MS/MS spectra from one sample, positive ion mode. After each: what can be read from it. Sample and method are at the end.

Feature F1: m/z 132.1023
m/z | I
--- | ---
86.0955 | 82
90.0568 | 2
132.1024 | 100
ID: Best ion formula, uncertain: C6H14NO2+. This scan alone may not settle the call. RT 9.8 min.

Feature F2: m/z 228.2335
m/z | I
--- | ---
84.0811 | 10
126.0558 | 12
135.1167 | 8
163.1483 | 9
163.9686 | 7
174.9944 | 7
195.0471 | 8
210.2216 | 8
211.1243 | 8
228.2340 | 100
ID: Best ion formula, uncertain: C14H30NO+. This scan alone may not settle the call. RT 9.8 min.

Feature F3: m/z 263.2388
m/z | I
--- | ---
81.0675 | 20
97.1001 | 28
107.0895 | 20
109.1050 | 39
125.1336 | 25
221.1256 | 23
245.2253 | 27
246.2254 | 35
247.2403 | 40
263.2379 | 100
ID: The ion is C18H31O+. This scan alone may not settle the call. RT 9.8 min.

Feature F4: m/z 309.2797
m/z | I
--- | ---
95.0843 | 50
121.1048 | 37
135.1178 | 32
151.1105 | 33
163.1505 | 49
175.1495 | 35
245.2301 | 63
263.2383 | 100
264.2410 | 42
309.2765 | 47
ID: Likely formula C20H36O2 ([M+H]+, ion C20H37O2+). Much of the strong signal is not assigned to this ion. RT 9.8 min.

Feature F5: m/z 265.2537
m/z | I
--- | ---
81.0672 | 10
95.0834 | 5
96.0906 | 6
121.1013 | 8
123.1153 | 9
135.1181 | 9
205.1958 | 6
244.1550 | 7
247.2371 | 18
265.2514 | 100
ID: By mass alone: 135.1181 C10H15+, 121.1013 C9H13+. RT 9.8 min.

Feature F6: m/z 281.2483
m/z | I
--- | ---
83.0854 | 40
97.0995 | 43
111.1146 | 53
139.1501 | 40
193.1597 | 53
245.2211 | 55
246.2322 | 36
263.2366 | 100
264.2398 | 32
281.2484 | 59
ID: Tentatively the lipid FA 18:2 (C18H32O2, [M+H]+). Much of the strong signal is not assigned to this ion. RT 9.9 min.

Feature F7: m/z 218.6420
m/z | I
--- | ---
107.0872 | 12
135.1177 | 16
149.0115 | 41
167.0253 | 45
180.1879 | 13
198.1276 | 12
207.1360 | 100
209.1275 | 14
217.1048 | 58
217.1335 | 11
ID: Unassigned. RT 9.9 min.

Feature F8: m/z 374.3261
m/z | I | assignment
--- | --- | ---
121.0672 | 17 | 
121.1031 | 20 | 
131.0048 | 12 | 
138.0942 | 14 | 
247.2443 | 14 | C18H31+
265.2521 | 100 | C18H33O+
283.2654 | 15 | C18H35O2+ loss of C3H9NO2
339.2179 | 27 | 
339.2912 | 51 | C21H39O3+ loss of H2O + NH3
357.3018 | 62 | C21H41O4+ loss of NH3
ID: Likely formula C21H40O4 ([M+NH4]+, ion C21H44NO4+). Likely class: Glycerolipids. This scan alone may not settle the call. RT 9.9 min.

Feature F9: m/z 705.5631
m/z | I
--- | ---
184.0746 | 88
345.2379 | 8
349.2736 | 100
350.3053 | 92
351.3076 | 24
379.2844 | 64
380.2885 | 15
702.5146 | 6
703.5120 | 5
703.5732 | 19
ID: Tentative formulas, best first: C38H77N2O9+, score 0.11. RT 9.9 min.

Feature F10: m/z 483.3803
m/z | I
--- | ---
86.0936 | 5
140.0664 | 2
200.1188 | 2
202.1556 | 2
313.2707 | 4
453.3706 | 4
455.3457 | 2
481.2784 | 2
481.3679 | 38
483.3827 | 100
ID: The ion is C30H52NaO3+. This scan alone may not settle the call. RT 9.9 min.

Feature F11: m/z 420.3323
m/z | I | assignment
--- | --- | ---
98.9829 | 2 | 
171.1393 | 100 | C10H19O2+
172.1439 | 12 | 
376.2774 | 2 | 
403.3067 | 2 | 
420.3334 | 4 | C22H46NO6+ (precursor)
ID: [M+NH4]+ of C22H42O6; probably Triethylene glycol bis(2-ethylhexanoate), CCCCC(CC)C(=O)OCCOCCOCCOC(=O)C(CC)CCCC or a near isomer. This scan alone may not settle the call. RT 10.0 min.
Structure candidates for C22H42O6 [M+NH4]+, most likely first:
- 0.33 Triethylene glycol bis(2-ethylhexanoate), CCCCC(CC)C(=O)OCCOCCOCCOC(=O)C(CC)CCCC
- 0.67 not listed

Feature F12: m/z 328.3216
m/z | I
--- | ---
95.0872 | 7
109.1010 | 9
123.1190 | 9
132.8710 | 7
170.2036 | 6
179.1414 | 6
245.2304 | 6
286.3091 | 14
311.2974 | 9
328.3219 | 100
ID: The ion is C20H42NO2+. This scan alone may not settle the call. RT 10.0 min.

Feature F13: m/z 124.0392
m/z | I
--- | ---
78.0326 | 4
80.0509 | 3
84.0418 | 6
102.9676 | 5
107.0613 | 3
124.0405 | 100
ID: Best ion formula, uncertain: C6H6NO2+. This scan alone may not settle the call. RT 10.0 min.

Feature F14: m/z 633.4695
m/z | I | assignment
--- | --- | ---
104.1060 | 2 | 
137.0600 | 4 | C8H9O2+
184.0716 | 2 | 
198.0522 | 5 | C9H10O5+•
216.0643 | 39 | C9H12O6+•
217.0688 | 4 | 
501.3735 | 2 | 
613.4432 | 2 | 
631.4593 | 3 | 
633.4709 | 100 | C36H66NaO7+ (precursor)
ID: Best ion formula, uncertain: C36H66NaO7+. Another ion of the same compound would help confirm this. RT 10.0 min.

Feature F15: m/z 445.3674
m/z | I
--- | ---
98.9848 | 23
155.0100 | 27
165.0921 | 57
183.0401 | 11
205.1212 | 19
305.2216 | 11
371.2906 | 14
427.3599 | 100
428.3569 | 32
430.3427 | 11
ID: The ion is C29H49O3+. RT 10.1 min.

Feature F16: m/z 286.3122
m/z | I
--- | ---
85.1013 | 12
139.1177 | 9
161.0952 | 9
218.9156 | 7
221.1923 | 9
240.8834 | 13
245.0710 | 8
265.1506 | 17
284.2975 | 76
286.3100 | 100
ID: Best ion formula, uncertain: C18H40NO+. This scan alone may not settle the call. RT 10.1 min.

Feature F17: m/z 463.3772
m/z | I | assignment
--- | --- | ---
165.0915 | 40 | C10H13O2+
177.0885 | 6 | 
205.1252 | 9 | 
217.1208 | 5 | 
231.1405 | 6 | 
427.3564 | 100 | C29H47O2+ loss of 2 H2O
428.3547 | 10 | 
429.3557 | 6 | 
445.3698 | 10 | C29H49O3+ loss of H2O
461.3329 | 7 | 
ID: The ion is C29H51O4+. This scan alone may not settle the call. RT 10.1 min.

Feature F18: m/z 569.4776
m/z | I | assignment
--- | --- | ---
97.1012 | 16 | C7H13+
121.1016 | 18 | C9H13+
235.2077 | 32 | C16H27O+
253.2160 | 84 | C16H29O2+
254.2236 | 16 | 
271.2283 | 100 | C16H31O3+
281.2483 | 83 | C18H33O2+
282.2509 | 24 | 
299.2596 | 73 | C18H35O3+
569.4791 | 21 | C34H65O6+ (precursor)
ID: Best ion formula, uncertain: C34H65O6+. RT 10.1 min.

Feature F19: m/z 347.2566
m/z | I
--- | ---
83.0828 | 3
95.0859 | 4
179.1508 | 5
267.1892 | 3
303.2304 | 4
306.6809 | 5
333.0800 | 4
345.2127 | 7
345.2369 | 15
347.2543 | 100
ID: Best ion formula, uncertain: C20H36NaO3+. This scan alone may not settle the call. RT 10.2 min.

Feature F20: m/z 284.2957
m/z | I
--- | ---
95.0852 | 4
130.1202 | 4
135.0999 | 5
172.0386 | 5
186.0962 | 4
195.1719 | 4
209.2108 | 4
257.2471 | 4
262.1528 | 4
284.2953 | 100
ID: The ion is C18H38NO+. RT 10.2 min.

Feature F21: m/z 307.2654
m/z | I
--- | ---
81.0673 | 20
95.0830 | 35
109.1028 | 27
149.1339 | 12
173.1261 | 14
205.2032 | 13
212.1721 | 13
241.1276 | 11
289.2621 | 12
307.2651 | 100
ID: Best ion formula, uncertain: C20H35O2+. RT 10.2 min.

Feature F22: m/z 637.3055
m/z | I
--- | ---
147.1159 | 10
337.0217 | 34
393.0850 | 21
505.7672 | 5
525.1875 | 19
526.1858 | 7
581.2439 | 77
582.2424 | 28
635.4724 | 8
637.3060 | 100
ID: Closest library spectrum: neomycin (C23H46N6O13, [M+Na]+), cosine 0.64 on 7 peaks; too weak to name it. Precursor loses C4H8 to 581.2439. RT 10.2 min.

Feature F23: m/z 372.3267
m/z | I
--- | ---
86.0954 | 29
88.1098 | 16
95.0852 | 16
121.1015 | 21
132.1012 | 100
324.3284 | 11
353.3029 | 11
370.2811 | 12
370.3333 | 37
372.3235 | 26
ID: Best ion formula, uncertain: C25H42NO+. This scan alone may not settle the call. Much of the strong signal is not assigned to this ion. RT 10.2 min.

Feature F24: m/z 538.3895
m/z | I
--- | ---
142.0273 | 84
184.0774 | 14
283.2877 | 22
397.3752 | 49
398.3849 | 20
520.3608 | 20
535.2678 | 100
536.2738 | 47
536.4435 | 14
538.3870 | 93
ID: Best ion formula, uncertain: C27H57NO7P+. This scan alone may not settle the call. RT 10.2 min.

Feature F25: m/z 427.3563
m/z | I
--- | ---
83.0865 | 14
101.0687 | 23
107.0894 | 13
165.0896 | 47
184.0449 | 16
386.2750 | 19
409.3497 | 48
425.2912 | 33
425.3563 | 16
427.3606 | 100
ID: Best ion formula, uncertain: C29H47O2+. This scan alone may not settle the call. RT 10.2 min.

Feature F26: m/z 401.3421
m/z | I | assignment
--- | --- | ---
137.0598 | 100 | C8H9O2+
138.0640 | 8 | 
151.0731 | 13 | 
163.0768 | 6 | C10H11O2+
166.0865 | 11 | 
177.0920 | 35 | C11H13O2+
178.0930 | 9 | 
191.1080 | 15 | C12H15O2+
399.2876 | 14 | 
401.3437 | 14 | C27H45O2+ (precursor)
ID: Likely formula C27H44O2 ([M+H]+, ion C27H45O2+). Likely class: Prenol lipids. RT 10.3 min.
Structure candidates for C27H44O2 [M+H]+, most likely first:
- 0.20 CC(=CCCC1(C)CCc2cc(O)cc(C)c2O1)CCCC(C)CCCC(C)C
- 0.18 CC(=CCCC(C)CCCC1(C)CCc2cc(O)cc(C)c2O1)CCCC(C)C
- 0.13 CC(C)=CCCC(C)CCCC(C)CCCC1(C)CCc2cc(O)cc(C)c2O1
- 0.08 Cc1cc(O)cc2c1OC(C)(C=CCC(C)CCCC(C)CCCC(C)C)CC2
- 0.41 not listed

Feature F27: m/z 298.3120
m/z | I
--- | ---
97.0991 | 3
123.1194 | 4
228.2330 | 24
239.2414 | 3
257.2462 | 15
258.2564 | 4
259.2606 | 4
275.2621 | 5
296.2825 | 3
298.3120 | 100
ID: Best ion formula, uncertain: C19H40NO+. RT 10.3 min.

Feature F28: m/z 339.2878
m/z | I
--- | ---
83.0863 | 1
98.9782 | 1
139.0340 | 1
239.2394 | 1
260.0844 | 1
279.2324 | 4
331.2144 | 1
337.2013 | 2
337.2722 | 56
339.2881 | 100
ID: Best ion formula, uncertain: C21H39O3+. This scan alone may not settle the call. RT 10.3 min.

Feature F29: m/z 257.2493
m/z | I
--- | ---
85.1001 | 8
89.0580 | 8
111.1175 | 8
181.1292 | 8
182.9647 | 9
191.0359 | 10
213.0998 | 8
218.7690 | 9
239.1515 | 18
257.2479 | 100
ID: The ion is C16H33O2+. This scan alone may not settle the call. RT 10.3 min.

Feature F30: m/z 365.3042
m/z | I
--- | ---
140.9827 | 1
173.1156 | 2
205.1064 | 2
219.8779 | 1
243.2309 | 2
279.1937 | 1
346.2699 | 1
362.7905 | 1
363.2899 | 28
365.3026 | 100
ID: The ion is C21H42NaO3+. Another ion of the same compound would help confirm this. RT 10.4 min.

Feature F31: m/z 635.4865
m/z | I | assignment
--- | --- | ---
295.2259 | 1 | 
321.2441 | 2 | C20H33O3+
337.2367 | 13 | 
338.2391 | 2 | 
351.2881 | 8 | C20H40NaO3+
352.2922 | 2 | 
632.4686 | 2 | 
633.4086 | 1 | 
633.4734 | 2 | 
635.4858 | 100 | C36H68NaO7+ (precursor)
ID: Best ion formula, uncertain: C36H68NaO7+. RT 10.4 min.

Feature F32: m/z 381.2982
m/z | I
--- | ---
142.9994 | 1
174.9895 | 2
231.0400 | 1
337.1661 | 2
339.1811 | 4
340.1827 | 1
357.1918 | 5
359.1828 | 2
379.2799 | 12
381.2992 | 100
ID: Best ion formula, uncertain: C21H42NaO4+. This scan alone may not settle the call. RT 10.5 min.

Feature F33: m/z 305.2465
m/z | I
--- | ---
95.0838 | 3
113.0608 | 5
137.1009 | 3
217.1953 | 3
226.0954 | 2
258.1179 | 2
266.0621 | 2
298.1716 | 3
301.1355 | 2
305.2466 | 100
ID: Best ion formula, uncertain: C20H33O2+. This scan alone may not settle the call. RT 10.5 min.

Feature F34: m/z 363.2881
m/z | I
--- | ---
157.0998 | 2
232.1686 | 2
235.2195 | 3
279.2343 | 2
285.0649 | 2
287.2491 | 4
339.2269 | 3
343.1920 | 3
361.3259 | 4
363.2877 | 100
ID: Best ion formula, uncertain: C21H40NaO3+. Another ion of the same compound would help confirm this. RT 10.5 min.

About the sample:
Organism or sample type: Mus musculus
Acquired on: maXis
Sample metadata: antibiotics: none; material: feces; strain: C57Bl/6; extract: ethanol-water (9:1); treatment: normal chow diet; genotype: Cd8a knockout; method: reverse phase C18, ESI positive, maXis Impact HD; health: NASH, CD8KO; time: 6 months
Data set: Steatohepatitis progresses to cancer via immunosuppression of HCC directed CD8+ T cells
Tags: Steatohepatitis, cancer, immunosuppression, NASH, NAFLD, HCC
